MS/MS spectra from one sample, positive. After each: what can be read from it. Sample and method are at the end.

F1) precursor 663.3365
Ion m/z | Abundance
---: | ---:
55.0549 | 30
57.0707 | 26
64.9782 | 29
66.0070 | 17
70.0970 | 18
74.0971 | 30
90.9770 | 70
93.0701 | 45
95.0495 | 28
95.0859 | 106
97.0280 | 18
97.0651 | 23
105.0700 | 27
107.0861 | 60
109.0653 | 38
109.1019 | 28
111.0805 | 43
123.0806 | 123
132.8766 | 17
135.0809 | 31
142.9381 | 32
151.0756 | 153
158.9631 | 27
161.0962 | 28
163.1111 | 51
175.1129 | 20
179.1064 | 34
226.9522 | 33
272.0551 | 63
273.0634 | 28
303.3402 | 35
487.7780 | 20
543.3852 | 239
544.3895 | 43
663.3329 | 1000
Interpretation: Low-mass fragments fit 151.0756 C9H11O2+, 123.0806 C8H11O+, 107.0861 C8H11+, 95.0859 C7H11+, 93.0701 C7H9+. tR 13.7 min.

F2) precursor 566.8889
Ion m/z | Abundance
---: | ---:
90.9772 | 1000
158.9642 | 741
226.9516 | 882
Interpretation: Likely inorganic or metal-containing ion. Confidence 0.80. tR 13.7 min.

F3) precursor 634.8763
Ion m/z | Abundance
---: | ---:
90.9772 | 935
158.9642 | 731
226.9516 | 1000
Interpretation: Likely inorganic or metal-containing ion. Confidence 0.80. tR 13.7 min.

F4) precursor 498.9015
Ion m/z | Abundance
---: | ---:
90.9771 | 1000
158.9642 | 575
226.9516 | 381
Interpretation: Likely salt cluster ion: C7H3O10F6Na6+. Confidence 0.96. tR 13.8 min.

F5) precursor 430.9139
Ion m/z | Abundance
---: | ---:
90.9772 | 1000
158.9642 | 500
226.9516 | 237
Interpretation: Likely salt cluster ion: C6H6O12Na7+. Confidence 0.84. tR 13.8 min.

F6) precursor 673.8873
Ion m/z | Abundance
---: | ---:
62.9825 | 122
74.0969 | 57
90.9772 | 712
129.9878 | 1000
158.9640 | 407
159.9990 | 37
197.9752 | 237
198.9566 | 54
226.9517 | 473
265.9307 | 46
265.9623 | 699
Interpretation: Likely inorganic or metal-containing ion. Confidence 0.80. tR 13.8 min.

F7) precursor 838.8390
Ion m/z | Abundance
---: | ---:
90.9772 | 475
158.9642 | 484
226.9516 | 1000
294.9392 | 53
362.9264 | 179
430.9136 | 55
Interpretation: Likely salt cluster ion: C12H8O20F6Na11+. A better scan would help confirm this. Confidence 0.88. tR 13.8 min.

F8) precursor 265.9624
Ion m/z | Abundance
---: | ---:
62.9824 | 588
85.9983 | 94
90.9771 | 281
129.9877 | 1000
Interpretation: Likely inorganic or metal-containing ion. Confidence 0.80. tR 13.8 min.

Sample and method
Acquired on: Q Exactive HF
Preparation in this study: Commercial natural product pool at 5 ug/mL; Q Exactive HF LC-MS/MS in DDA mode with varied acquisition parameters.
Dose: 5 ug/mL
Method: DDA, isolation window setting 2
Material: commercial natural products pool
Title: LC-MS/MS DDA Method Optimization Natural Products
